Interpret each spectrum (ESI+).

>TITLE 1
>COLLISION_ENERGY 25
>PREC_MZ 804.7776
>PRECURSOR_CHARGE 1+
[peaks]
* 786.767, 191
* 566.550, 46 (C36H72NO3+)
* 550.555, 37
* 548.538, 93
* 540.534, 255 (C34H70NO3+)
* 522.524, 1000 (C34H68NO2+)
* 520.509, 50 (C34H66NO2+)
* 504.514, 112 (C34H66NO+)
* 302.305, 98 (C18H40NO2+)
* 284.294, 237 (C18H38NO+)
* 266.284, 139 (C18H36N+)
* 264.269, 20
* 256.263, 101 (C16H34NO+)
* 184.073, 220 (C9H12O4+•)
* 109.101, 24
* 95.086, 25
* 81.070, 21
END
C52H102NO4+; most likely C52H101NO4 as [M+H]+. No structure assigned. Class: Sphingolipids. RT = 1004 s

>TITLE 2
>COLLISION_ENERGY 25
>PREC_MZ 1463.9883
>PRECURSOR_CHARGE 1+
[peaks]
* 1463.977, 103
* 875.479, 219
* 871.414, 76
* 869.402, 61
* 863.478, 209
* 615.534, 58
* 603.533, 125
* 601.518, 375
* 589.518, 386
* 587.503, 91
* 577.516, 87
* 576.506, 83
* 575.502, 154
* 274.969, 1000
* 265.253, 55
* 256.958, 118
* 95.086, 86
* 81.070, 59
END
Fragments with one fitting formula: 95.086 C7H11+, 81.070 C6H9+. RT = 1004 s

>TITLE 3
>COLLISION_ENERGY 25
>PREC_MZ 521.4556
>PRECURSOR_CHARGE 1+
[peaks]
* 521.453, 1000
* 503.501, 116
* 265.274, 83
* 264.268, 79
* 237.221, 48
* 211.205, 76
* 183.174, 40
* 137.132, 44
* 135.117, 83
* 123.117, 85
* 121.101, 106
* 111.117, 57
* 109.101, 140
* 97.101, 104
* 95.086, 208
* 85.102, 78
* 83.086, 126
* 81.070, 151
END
Ranked ion formulas (unconfirmed): C33H61O4+ (80% of fragment height). If C33H61O4+: assigned ions: 237.221 C16H29O+, 211.205 C14H27O+, 183.174 C12H23O+, 137.132 C10H17+, 135.117 C10H15+, 123.117 C9H15+, 121.101 C9H13+, 111.117 C8H15+, 109.101 C8H13+, 97.101 C7H13+, 95.086 C7H11+, 85.102 C6H13+, 83.086 C6H11+, 81.070 C6H9+. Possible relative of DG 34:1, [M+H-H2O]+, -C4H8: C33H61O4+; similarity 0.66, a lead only. RT = 1006 s

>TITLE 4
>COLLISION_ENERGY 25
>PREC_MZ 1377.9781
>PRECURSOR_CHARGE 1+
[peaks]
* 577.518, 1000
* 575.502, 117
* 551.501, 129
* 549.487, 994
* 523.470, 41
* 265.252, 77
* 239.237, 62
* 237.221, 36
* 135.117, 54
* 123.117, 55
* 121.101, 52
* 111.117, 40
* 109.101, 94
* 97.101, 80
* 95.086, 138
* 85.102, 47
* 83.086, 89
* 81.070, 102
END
Ion formula probably C75H143O17P2+. Much of the strong signal is not assigned to this ion. RT = 1008 s

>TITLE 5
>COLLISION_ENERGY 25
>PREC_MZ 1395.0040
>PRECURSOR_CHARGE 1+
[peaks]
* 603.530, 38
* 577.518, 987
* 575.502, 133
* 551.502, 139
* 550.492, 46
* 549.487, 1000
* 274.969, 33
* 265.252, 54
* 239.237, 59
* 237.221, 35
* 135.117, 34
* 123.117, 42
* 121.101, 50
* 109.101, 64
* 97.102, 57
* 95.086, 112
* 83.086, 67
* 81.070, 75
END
Ion formula probably C75H146NO17P2+. Much of the strong signal is not assigned to this ion. RT = 1008 s

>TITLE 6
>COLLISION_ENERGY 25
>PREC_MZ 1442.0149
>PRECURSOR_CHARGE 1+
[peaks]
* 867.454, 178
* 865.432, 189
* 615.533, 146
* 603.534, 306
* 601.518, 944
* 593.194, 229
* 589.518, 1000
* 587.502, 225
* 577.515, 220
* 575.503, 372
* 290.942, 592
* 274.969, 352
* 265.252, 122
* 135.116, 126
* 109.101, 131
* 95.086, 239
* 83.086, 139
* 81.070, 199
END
Fragments with one fitting formula: 135.116 C10H15+, 109.101 C8H13+, 95.086 C7H11+, 83.086 C6H11+, 81.070 C6H9+. RT = 1008 s

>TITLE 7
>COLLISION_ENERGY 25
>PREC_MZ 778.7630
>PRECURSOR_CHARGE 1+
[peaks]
* 760.753, 138 (C50H98NO3+ (H2O lost))
* 743.690, 89
* 550.559, 32
* 540.534, 221 (C34H70NO3+)
* 522.524, 1000 (C34H68NO2+)
* 504.512, 118
* 479.446, 47 (C31H59O3+)
* 367.321, 20
* 339.290, 53 (C21H39O3+)
* 302.305, 81 (C18H40NO2+)
* 284.294, 263 (C18H38NO+)
* 266.284, 160 (C18H36N+)
* 256.263, 146 (C16H34NO+)
* 184.073, 62
* 109.101, 25
* 97.101, 22
* 95.086, 37
* 81.070, 26
END
C50H100NO4+; most likely C50H99NO4 as [M+H]+. No structure assigned. Class: Fatty Acyls. RT = 1008 s.
Structure candidates for C50H99NO4 [M+H]+, most likely first: 20% CCCCCCCCCCCCCCCC(=O)NC(COC(=O)CCCCCCCCCCCCCCC)C(O)CCCCCCCCCCCCCCC (in silico); 80% not listed

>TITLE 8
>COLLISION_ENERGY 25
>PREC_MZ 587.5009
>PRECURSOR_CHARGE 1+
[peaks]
* 587.502, 1000 (C38H67O4+ (precursor))
* 263.236, 57 (C18H31O+)
* 251.236, 57 (C17H31O+)
* 163.148, 39 (C12H19+)
* 149.132, 65 (C11H17+)
* 137.132, 54 (C10H17+)
* 135.117, 105 (C10H15+)
* 133.101, 38 (C10H13+)
* 123.117, 85 (C9H15+)
* 121.101, 130 (C9H13+)
* 111.117, 44 (C8H15+)
* 109.101, 153 (C8H13+)
* 107.086, 61 (C8H11+)
* 97.101, 101 (C7H13+)
* 95.086, 271 (C7H11+)
* 93.070, 68 (C7H9+)
* 83.086, 113 (C6H11+)
* 81.070, 242 (C6H9+)
END
Ion formula probably C38H67O4+. RT = 1008 s

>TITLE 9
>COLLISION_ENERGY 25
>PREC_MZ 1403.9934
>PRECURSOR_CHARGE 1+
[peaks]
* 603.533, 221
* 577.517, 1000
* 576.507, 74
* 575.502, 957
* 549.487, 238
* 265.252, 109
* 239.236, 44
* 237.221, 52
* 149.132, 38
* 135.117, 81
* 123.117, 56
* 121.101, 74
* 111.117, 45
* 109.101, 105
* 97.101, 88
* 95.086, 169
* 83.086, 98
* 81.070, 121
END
Composition C77H145O17P2+; not identified further. Much of the strong signal is not assigned to this ion. RT = 1008 s

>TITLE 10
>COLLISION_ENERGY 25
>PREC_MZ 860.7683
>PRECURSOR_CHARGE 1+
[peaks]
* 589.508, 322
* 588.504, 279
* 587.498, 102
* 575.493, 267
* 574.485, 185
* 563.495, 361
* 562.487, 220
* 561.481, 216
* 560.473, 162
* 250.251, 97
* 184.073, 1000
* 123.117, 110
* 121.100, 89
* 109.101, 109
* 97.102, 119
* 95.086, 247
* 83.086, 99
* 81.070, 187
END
Fragments with one fitting formula: 123.117 C9H15+, 109.101 C8H13+, 97.102 C7H13+, 95.086 C7H11+, 83.086 C6H11+, 81.070 C6H9+. RT = 1008 s

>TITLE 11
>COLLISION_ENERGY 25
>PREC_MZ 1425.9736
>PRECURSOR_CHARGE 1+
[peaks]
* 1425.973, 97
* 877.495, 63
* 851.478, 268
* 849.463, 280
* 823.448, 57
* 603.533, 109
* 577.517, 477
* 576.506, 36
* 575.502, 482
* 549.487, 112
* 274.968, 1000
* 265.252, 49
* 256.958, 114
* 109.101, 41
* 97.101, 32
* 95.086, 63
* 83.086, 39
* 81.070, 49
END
Ion formula probably C77H144NaO17P2+. Much of the strong signal is not assigned to this ion. RT = 1009 s

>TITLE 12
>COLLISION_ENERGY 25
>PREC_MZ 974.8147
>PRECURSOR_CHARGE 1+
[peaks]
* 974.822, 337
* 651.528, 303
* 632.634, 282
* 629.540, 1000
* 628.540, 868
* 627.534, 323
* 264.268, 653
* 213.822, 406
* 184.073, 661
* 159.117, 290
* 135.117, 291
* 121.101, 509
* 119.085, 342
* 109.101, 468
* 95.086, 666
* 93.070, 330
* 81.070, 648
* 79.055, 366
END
Fragments with one fitting formula: 159.117 C12H15+, 135.117 C10H15+, 121.101 C9H13+, 119.085 C9H11+, 109.101 C8H13+, 95.086 C7H11+, 93.070 C7H9+, 81.070 C6H9+, 79.055 C6H7+. RT = 1010 s

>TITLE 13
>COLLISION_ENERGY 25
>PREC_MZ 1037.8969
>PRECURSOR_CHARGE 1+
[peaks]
* 184.073, 1000 (C5H15NO4P+)
* 125.000, 23
* 86.097, 41 (C5H12N+)
END
Tentatively CCCCCCCCC=CCCCCCCCCCCCC(=O)NC(COP(=O)([O-])OCC[N+](C)(C)C)C(C=CCCCCCCCCCCCC)OC(=O)CCCCCCCCCCCCCCCCC or a related isomer (C62H121N2O7P, [M+H]+). Class: Sphingolipids. RT = 1010 s

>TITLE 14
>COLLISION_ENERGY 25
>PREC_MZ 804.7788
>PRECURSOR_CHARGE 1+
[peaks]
* 786.768, 284 (C52H100NO3+ (H2O lost))
* 566.550, 63 (C36H72NO3+)
* 550.560, 90
* 548.540, 288 (C36H70NO2+)
* 540.534, 175 (C34H70NO3+)
* 530.528, 59
* 522.524, 1000 (C34H68NO2+)
* 504.513, 115 (C34H66NO+)
* 502.498, 180 (C34H64NO+)
* 302.305, 85 (C18H40NO2+)
* 284.294, 355 (C18H38NO+)
* 280.263, 45 (C18H34NO+)
* 266.284, 190 (C18H36N+)
* 264.268, 867 (C18H34N+)
* 256.263, 159 (C16H34NO+)
* 184.073, 184 (C9H12O4+•)
* 95.086, 61 (C7H11+)
* 81.070, 49 (C6H9+)
END
Ion formula probably C52H102NO4+. RT = 1011 s.
Structure candidates for C52H101NO4 [M+H]+, most likely first: 21% CCCCCCCCCCCCCC=CC(O)C(COC(=O)CCCCCCCCCCCCCCCCC)NC(=O)CCCCCCCCCCCCCCC; 14% CCCCCCCCCCCCCC=CC(O)C(COC(=O)CCCCCCCCCCCCCCC)NC(=O)CCCCCCCCCCCCCCCCC; 65% not listed

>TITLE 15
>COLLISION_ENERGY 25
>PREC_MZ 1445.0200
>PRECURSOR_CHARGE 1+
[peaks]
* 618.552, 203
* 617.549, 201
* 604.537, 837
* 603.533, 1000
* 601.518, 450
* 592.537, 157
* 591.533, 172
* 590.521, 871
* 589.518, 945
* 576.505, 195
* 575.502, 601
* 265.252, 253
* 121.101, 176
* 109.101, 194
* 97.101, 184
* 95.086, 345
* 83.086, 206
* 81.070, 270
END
Ion formula probably C79H148NO17P2+. This ion alone may not settle the call. Much of the strong signal is not assigned to this ion. RT = 1011 s

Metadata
Organism: Homo sapiens
Acquired on: ABI Sciex 6600 TripleTOF
Material: Cultured cells
Genotype: circLARP2 knockout
Strain: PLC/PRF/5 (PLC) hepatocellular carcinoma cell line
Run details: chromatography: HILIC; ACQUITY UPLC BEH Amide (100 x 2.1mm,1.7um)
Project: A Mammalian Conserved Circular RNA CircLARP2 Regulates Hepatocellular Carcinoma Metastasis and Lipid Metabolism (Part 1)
